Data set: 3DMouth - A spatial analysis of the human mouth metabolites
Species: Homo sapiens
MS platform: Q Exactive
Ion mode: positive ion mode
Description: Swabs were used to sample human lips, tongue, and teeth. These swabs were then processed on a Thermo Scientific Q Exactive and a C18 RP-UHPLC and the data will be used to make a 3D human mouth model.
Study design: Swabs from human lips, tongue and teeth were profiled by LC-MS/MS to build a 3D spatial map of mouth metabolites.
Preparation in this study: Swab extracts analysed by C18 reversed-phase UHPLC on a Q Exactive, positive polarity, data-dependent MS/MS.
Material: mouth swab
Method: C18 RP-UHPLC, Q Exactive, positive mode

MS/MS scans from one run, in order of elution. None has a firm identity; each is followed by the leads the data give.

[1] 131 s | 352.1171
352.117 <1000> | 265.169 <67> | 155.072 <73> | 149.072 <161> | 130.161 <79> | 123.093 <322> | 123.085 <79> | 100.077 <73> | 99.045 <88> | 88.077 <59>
Ion formula probably C16H19KN5O2+. Another ion of the same compound would help confirm this. Confidence 0.66.
Peak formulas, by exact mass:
  352.117 = precursor
  123.093 = C7H11N2+
  100.077 = C5H10NO+
  99.045 = C5H7O2+
  88.077 = C4H10NO+

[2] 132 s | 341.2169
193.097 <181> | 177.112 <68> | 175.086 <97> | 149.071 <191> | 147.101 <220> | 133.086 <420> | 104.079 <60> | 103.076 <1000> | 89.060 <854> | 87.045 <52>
Tentatively COCCOCCOCCOCCOCCOCCOCCO or a related isomer (C15H32O8, [M+H]+). Confidence 0.52.
Ranked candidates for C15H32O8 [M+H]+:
  40% COCCOCCOCCOCCOCCOCCOCCO
  60% something else
Peak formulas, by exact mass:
  177.112 = C8H17O4+
  147.101 = C7H15O3+
  103.076 = C5H11O2+
  89.060 = C4H9O2+
  87.045 = C4H7O2+

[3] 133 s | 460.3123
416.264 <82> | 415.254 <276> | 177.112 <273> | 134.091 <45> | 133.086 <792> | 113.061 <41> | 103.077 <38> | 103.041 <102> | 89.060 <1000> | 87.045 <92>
Tentatively PEG-10EO, CCOCCOCCOCCOCCOCCOCCOCCOCCOCCO (C20H42O10, [M+NH4]+). Likely class: Organooxygen compounds. Confidence 0.54.
Ranked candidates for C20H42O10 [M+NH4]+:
  54% PEG-10EO, CCOCCOCCOCCOCCOCCOCCOCCOCCOCCO
  46% something else
Peak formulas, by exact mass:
  415.254 = C18H39O10+ loss of C2H7N
  177.112 = C8H17O4+
  113.061 = C6H9O2+
  103.041 = C4H7O3+
  89.060 = C4H9O2+
  87.045 = C4H7O2+

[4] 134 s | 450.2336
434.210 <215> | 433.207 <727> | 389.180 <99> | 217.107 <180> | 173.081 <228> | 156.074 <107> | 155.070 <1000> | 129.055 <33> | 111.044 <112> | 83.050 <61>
Likely 1,4,7,14,17,20-hexaoxacyclohexacosane-8,13,21,26-tetrone, O=C1CCCCC(=O)OCCOCCOC(=O)CCCCC(=O)OCCOCCO1 (C20H32O10, [M+NH4]+). Confidence 0.74.
Ranked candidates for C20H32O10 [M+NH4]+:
  74% 1,4,7,14,17,20-hexaoxacyclohexacosane-8,13,21,26-tetrone, O=C1CCCCC(=O)OCCOCCOC(=O)CCCCC(=O)OCCOCCO1
  26% something else
Peak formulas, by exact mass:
  433.207 = C20H33O10+ loss of NH3
  389.180 = C18H29O9+ loss of C2H7NO
  217.107 = C10H17O5+
  111.044 = C6H7O2+
  83.050 = C5H7O+

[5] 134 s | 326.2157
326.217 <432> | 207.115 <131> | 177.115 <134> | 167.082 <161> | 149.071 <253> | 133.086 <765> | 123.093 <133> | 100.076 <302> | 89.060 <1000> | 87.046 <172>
Ion formula probably C14H32NO7+. A better scan would help confirm this. Confidence 0.82.
Peak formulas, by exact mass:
  326.217 = precursor
  177.115 = C8H17O4+
  89.060 = C4H9O2+
  87.046 = C4H7O2+

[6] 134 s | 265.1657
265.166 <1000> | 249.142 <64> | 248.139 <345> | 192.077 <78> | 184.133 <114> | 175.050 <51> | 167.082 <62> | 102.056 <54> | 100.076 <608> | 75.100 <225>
Ion C13H21N4O2+, likely [M+H]+ of C13H20N4O2; structure open. Likely class: Benzene and substituted derivatives. Confidence 0.73.
Peak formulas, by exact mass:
  265.166 = precursor
  248.139 = C13H18N3O2+ loss of NH3
  192.077 = C9H10N3O2+ loss of C4H11N
  184.133 = C10H18NO2+ loss of C3H3N3
  167.082 = C8H11N2O2+ loss of C5H10N2
  102.056 = C4H8NO2+
  100.076 = C5H10NO+

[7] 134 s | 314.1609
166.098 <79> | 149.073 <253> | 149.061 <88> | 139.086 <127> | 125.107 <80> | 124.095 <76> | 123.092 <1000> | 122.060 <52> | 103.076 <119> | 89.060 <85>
Ion formula probably C16H20N5O2+. Confidence 0.75.
Peak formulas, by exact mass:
  166.098 = C8H12N3O+
  149.073 = C8H9N2O+
  149.061 = C9H9O2+
  139.086 = C7H11N2O+
  125.107 = C7H13N2+
  123.092 = C7H11N2+
  122.060 = C7H8NO+
  103.076 = C5H11O2+

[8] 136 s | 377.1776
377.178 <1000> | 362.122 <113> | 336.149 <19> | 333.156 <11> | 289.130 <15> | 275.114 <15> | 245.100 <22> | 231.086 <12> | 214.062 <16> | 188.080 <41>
Ion formula C15H30NaO9+; adduct and structure open. Another ion of the same compound would help confirm this.
